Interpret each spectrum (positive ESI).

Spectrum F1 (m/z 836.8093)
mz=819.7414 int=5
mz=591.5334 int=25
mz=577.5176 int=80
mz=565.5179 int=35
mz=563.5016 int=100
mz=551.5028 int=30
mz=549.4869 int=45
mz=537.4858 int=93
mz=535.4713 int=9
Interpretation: Tentative composition C53H106NO5+. Much of the strong signal is not assigned to this ion. RT = 626 s

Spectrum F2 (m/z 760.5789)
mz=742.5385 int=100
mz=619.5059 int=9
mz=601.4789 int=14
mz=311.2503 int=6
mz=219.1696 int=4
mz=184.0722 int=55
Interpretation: Tentative composition C42H83NO8P+. RT = 262 s

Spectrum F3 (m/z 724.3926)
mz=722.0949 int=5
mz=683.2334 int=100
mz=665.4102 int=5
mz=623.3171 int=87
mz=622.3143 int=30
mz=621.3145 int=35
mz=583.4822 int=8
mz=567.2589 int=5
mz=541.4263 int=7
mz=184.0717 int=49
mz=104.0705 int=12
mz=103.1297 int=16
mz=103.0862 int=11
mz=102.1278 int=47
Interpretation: Low-mass fragments fit 104.0705 C4H10NO2+, 103.0862 C4H11N2O+, 102.1278 C6H16N+. Formula: undetermined. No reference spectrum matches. RT = 285 s

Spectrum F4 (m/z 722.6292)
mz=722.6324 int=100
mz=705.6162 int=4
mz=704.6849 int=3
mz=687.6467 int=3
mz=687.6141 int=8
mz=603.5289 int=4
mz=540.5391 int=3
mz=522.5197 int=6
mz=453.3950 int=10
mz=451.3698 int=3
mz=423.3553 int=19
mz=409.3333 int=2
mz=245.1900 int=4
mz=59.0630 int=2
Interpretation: Tentative composition C44H84NO6+. RT = 550 s

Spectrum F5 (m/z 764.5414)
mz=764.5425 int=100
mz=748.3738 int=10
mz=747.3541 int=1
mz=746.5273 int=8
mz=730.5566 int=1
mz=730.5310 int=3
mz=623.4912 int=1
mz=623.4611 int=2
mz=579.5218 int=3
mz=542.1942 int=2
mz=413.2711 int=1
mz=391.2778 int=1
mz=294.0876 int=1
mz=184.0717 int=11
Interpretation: Tentative composition C40H79NO10P+. (p = 0.84). RT = 241 s.
Annotated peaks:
- 764.5425: C40H79NO10P+ precursor
- 746.5273: C40H77NO9P+
- 623.4912: C37H67O7+
- 623.4611: C33H68O8P+
- 294.0876: C14H17NO4P+
- 184.0717: C9H12O4+•

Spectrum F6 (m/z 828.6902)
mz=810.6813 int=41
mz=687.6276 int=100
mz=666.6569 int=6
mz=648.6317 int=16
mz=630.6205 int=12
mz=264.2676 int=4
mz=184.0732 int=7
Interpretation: Tentative composition C48H94NO9+. This spectrum alone may not be enough to confirm it. (p = 0.61). RT = 497 s.
Annotated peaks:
- 810.6813: C48H92NO8+
- 687.6276: C45H83O4+
- 666.6569: C46H84NO+
- 648.6317: C42H82NO3+
- 630.6205: C42H80NO2+
- 264.2676: C18H34N+

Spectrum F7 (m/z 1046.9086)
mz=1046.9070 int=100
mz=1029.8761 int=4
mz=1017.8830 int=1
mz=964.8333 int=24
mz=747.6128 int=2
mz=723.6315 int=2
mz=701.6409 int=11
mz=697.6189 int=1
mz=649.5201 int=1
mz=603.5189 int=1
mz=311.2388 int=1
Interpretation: Tentative composition C68H120NO6+. (p = 0.89). RT = 663 s.
Annotated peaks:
- 1046.9070: C68H120NO6+ precursor
- 1029.8761: C68H117O6+
- 1017.8830: C67H117O6+
- 964.8333: C62H110NO6+
- 723.6315: C48H83O4+
- 701.6409: C46H85O4+
- 649.5201: C43H69O4+
- 311.2388: C22H31O+

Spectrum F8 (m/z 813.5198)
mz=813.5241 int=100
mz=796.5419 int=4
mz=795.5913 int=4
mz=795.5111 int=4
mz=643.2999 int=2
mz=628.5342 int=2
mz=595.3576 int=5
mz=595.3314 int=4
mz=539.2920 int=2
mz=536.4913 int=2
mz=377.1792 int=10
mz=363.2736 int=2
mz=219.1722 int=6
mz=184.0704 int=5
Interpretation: Mass differences fit H2O to 795.5111. Formula: undetermined. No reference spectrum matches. RT = 281 s

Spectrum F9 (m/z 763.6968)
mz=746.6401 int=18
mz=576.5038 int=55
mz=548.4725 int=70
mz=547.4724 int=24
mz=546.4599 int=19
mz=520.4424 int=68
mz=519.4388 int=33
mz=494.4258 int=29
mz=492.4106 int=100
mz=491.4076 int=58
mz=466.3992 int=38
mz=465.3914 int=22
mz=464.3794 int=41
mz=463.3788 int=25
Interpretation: Tentative composition C47H91N2O5+. This ion alone may not settle the call. RT = 560 s

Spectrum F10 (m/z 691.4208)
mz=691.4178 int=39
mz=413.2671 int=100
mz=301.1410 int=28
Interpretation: Tentative composition C40H60NaO8+. This scan alone may not settle the call. (p = 0.87). RT = 211 s

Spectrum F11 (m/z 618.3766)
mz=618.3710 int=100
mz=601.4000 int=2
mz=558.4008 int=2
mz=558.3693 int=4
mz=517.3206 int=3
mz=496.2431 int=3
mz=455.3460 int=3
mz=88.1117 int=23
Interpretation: Low-mass fragments fit 88.1117 C5H14N+. Candidate ion formulas, none certain: C31H57NO9P+ 0.12. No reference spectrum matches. RT = 214 s

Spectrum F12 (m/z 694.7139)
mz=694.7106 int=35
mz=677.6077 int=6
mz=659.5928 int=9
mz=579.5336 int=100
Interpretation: Likely inorganic or metal-containing ion. (p = 0.80). RT = 560 s

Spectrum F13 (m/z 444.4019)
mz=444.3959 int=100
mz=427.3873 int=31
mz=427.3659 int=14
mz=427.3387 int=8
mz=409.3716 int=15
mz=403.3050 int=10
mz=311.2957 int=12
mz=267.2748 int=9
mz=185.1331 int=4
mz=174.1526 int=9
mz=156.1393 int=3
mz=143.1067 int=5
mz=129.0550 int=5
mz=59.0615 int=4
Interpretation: Low-mass fragments fit 156.1393 C9H18NO+, 129.0550 C6H9O3+, 59.0615 C2H7N2+. Formula: undetermined. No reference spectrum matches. RT = 274 s

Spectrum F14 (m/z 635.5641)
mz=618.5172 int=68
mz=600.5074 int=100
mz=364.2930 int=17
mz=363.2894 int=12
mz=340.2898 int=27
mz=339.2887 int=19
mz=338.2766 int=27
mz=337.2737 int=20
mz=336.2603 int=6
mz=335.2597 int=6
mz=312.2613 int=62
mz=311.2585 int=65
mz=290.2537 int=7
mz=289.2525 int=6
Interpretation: Candidate ion formulas, none certain: C40H75O5+ 0.10. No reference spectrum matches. RT = 445 s

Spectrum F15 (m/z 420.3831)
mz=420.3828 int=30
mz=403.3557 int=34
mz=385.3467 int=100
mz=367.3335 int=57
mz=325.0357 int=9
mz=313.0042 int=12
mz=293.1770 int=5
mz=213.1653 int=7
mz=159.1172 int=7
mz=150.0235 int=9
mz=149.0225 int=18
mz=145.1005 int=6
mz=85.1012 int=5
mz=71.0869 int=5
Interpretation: [M+NH4]+ of C27H46O2; a weak lead is CC(C)CCCC(C)C1CCC2C3CC4OC45CC(O)CCC5(C)C3CCC12C or something close to it. (p = 0.61). RT = 269 s.
Annotated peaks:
- 420.3828: C27H50NO2+ precursor
- 403.3557: C27H47O2+
- 385.3467: C27H45O+
- 367.3335: C27H43+
- 159.1172: C12H15+
- 145.1005: C11H13+
- 85.1012: C6H13+
Candidates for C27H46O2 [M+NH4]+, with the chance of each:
- 7alpha-Hydroxycholesterol, CC(C)CCCC(C)C1CCC2C3C(O)C=C4CC(O)CCC4(C)C3CCC12C 30%
- CC(C)CCCC(C)C1CCC2C3CC4OC45CC(O)CCC5(C)C3CCC12C 16%
- 5Alpha-Cholestan-3Beta-Ol-6-One, CC(C)CCCC(C)C1CCC2C3CC(=O)C4CC(O)CCC4(C)C3CCC12C 15%
- 4beta-hydroxy-cholesterol (LMST01010014), CC(C)CCCC(C)C1CCC2C3CC=C4C(O)C(O)CCC4(C)C3CCC12C 8%
- astropectenol D, CC(C)CCCC(C)C1CCC2C3=CCC4CC(O)CCC4(C)C3(O)CCC21C 3%
- other 28%

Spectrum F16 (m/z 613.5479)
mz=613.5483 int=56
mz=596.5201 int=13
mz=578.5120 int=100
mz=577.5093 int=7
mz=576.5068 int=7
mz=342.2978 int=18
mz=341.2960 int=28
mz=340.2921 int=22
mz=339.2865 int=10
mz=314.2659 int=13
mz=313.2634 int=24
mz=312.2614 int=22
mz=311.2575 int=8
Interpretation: Tentative composition C36H73N2O5+. This ion alone may not settle the call. (p = 0.75). RT = 453 s.
Annotated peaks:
- 613.5483: C36H73N2O5+ precursor
- 596.5201: C36H70NO5+
- 578.5120: C36H68NO4+
- 342.2978: C20H40NO3+
- 339.2865: C21H39O3+
- 313.2634: C21H33N2+
- 311.2575: C19H35O3+

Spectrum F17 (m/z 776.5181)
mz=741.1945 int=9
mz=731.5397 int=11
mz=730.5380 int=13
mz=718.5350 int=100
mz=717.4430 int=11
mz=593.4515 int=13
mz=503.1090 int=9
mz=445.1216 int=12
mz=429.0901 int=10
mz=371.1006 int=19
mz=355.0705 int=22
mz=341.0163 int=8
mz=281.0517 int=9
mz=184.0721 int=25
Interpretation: Tentative composition C42H76NNaO8P+. This spectrum alone may not be enough to confirm it. RT = 333 s

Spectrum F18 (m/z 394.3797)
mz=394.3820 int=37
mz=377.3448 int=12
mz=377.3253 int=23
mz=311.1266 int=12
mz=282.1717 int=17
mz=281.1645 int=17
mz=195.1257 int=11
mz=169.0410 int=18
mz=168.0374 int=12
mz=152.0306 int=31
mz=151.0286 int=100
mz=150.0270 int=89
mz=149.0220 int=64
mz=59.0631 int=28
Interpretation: Formula: undetermined. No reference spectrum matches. RT = 232 s

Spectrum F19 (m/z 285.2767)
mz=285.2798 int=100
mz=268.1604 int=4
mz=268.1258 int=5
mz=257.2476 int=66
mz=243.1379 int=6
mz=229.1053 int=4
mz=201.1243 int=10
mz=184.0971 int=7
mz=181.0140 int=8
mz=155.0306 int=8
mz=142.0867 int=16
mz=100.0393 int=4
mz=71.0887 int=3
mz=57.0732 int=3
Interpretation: Formula: undetermined. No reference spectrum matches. RT = 311 s

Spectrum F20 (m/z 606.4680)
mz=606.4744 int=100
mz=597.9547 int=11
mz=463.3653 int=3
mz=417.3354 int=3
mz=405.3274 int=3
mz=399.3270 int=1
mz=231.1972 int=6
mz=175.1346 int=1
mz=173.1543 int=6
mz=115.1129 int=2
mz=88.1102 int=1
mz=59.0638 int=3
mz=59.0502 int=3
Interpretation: Low-mass fragments fit 173.1543 C10H21O2+, 59.0502 C3H7O+. Formula: undetermined. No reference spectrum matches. RT = 229 s

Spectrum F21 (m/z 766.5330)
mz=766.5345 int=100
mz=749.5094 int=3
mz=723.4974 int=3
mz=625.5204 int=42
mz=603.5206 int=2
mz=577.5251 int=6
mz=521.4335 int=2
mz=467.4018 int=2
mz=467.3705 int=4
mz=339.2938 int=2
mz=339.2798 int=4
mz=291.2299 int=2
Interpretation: Likely the lipid PE 38:5 (C43H76NO8P, [M+H]+). (p = 0.75). RT = 687 s.
Annotated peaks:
- 766.5345: C43H77NO8P+ precursor
- 749.5094: C43H74O8P+
- 723.4974: C41H72O8P+
- 625.5204: C41H69O4+
- 577.5251: C40H67NO+•
- 467.3705: C28H51O5+
- 291.2299: C19H31O2+

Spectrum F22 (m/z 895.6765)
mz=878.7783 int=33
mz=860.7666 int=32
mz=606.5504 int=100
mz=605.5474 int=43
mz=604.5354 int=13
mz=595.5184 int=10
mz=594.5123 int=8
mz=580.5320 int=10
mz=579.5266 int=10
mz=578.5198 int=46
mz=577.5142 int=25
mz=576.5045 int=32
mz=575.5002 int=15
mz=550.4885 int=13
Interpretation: Tentative composition C57H92NaO6+. This ion alone may not settle the call. (p = 0.89). RT = 584 s.
Annotated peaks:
- 577.5142: C35H70NaO4+

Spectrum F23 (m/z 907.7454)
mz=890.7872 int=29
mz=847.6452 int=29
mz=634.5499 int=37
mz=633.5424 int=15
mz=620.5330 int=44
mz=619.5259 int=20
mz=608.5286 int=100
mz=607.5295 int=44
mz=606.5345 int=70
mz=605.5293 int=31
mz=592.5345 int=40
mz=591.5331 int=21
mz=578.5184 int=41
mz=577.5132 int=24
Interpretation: Tentative composition C57H99N2O6+. This ion alone may not settle the call. (p = 0.76). RT = 589 s.
Annotated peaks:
- 634.5499: C40H74O5+•
- 633.5424: C40H73O5+
- 620.5330: C39H72O5+•
- 619.5259: C39H71O5+
- 607.5295: C38H71O5+
- 605.5293: C42H69O2+
- 592.5345: C40H68N2O+•
- 578.5184: C39H66N2O+•
- 577.5132: C32H69N2O6+

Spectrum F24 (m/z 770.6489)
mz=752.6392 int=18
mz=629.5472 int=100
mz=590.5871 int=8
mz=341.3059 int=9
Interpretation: Composition C45H88NO8+; not identified further. RT = 463 s

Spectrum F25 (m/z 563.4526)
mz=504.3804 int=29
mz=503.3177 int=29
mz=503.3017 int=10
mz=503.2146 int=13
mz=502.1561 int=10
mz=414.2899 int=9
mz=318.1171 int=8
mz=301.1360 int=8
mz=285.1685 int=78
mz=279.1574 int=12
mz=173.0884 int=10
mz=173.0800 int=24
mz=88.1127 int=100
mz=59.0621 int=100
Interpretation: Mass differences fit C3H9N to 504.3804. Low-mass fragments fit 88.1127 C5H14N+. Formula: undetermined. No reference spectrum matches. RT = 209 s

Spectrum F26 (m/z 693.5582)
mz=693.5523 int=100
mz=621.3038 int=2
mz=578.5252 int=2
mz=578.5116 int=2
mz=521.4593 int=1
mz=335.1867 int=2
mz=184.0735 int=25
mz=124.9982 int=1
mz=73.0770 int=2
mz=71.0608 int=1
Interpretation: Low-mass fragments fit 73.0770 C3H9N2+, 71.0608 C3H7N2+. Formula: undetermined. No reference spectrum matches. RT = 285 s

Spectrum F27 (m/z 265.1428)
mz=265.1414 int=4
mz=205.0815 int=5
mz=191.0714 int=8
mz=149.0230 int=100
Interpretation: [M+H]+ of C15H20O4; a weak lead is CCCCOC(=O)c1ccccc1C(=O)OCCC or something close to it. (p = 0.51). RT = 192 s.
Annotated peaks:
- 265.1414: C15H21O4+ precursor
- 191.0714: C11H11O3+
- 149.0230: C8H5O3+
Candidates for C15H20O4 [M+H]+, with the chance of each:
- CCCCOC(=O)c1ccccc1C(=O)OCCC 26%
- other 74%

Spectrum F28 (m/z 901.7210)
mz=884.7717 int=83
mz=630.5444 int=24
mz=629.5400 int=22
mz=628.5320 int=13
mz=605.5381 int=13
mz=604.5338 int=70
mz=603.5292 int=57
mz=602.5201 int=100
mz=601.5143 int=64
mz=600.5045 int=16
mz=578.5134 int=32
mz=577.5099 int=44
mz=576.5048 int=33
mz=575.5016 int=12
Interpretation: Composition C57H98NaO6+; not identified further. This ion alone may not settle the call. RT = 617 s

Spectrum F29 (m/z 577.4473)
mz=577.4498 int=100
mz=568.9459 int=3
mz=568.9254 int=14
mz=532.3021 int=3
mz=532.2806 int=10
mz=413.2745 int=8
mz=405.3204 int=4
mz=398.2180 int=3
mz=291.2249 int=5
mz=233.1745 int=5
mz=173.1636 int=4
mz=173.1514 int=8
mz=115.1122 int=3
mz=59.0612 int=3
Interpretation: Low-mass fragments fit 115.1122 C7H15O+, 59.0612 C2H7N2+. Formula: undetermined. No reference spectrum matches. RT = 213 s

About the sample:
Organism: Homo sapiens
Sample: treatment: oleic acid 200 uM; time: 24 h; method: positive mode QTOF lipidomics; medium: delipidated serum DMEM; material: cultured hepatoma cells; genotype: PPP1R3B overexpression; strain: HuH-7 Lok
Data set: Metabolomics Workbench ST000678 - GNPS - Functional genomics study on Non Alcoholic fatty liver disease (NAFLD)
